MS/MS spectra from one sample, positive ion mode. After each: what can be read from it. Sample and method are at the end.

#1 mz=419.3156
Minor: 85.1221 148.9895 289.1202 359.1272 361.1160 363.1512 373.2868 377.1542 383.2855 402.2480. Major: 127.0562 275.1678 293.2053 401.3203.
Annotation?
Best ion formula, uncertain: C26H43O4+. This scan alone may not settle the call. Some main peaks are unassigned, so the spectrum may be mixed. Elutes at 83.7 min.

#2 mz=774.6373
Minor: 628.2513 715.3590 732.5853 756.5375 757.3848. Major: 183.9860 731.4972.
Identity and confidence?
Best ion formula, uncertain: C44H89NO7P+. This scan alone may not settle the call. Elutes at 83.4 min.

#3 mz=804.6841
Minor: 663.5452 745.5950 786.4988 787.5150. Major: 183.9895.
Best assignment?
Best ion formula, uncertain: C46H95NO7P+. This scan alone may not settle the call. Elutes at 83.4 min.

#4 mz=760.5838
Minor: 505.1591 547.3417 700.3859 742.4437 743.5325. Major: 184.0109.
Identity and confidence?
Best ion formula, uncertain: C42H83NO8P+. This scan alone may not settle the call. Some main peaks are unassigned, so the spectrum may be mixed. Elutes at 83.6 min.

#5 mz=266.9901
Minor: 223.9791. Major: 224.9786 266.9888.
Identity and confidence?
Reads as inorganic or metal-containing ion. Elutes at 83.8 min.

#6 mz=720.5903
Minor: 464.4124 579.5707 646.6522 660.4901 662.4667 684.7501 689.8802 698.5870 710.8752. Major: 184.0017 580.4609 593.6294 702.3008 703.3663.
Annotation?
Best ion formula, uncertain: C40H83NO7P+. This scan alone may not settle the call. Elutes at 83.8 min.

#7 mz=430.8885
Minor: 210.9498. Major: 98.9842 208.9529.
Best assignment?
Reads as inorganic or metal-containing ion. Elutes at 83.6 min.

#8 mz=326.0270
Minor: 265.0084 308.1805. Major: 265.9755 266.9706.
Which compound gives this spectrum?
Reads as inorganic or metal-containing ion. This scan alone may not settle the call. Elutes at 83.6 min.

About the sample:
Organism: Homo sapiens
Instrument: LTQ Orbitrap Velos
This injection: extract: MPLEx chloroform/methanol, organic phase (lipids); method: lipidomics LC-MS/MS, positive mode, C18 column, LTQ Orbitrap Velos; strain: Calu-3; material: cultured lung cells, lipid extract; time: 7 h; treatment: mock infection
Title: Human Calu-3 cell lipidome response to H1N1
